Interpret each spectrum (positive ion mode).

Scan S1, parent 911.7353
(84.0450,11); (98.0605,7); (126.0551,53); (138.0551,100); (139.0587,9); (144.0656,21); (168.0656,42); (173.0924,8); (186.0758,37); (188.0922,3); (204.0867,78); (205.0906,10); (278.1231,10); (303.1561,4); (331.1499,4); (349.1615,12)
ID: Small ions: 173.0924 C7H13N2O3+, 168.0656 C8H10NO3+, 144.0656 C6H10NO3+, 138.0551 C7H8NO2+, 126.0551 C6H8NO2+, 98.0605 C5H8NO+, 84.0450 C4H6NO+. RT 1219 s.

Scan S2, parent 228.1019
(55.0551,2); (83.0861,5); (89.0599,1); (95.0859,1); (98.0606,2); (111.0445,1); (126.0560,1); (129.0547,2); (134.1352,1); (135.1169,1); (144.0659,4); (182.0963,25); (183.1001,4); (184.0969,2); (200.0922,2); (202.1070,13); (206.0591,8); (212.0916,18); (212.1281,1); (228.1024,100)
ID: Likely formula C14H13NO2 ([M+H]+, ion C14H14NO2+). RT 1220 s.

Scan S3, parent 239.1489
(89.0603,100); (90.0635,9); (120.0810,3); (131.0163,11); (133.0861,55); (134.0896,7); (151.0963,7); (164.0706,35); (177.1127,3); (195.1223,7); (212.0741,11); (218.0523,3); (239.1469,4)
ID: Small ions: 133.0861 C6H13O3+, 89.0603 C4H9O2+. Possible markers: 133.0861 (polyethylene glycol unit), 89.0603 (polyethylene glycol unit). RT 1221 s.

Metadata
Organism or sample type: Clostridium difficile
Instrument: UHPLC dionex 3000- qExactive Focus
This injection: material: peptidoglycan muropeptides from vegetative cells; medium: sporulation medium; genotype: csfV ΔpgdA ΔpgdB triple mutant; time: 6 h exponential growth; strain: 630Δerm
Title: 2020 LCMS CdifficilePGs deacetylation
Repository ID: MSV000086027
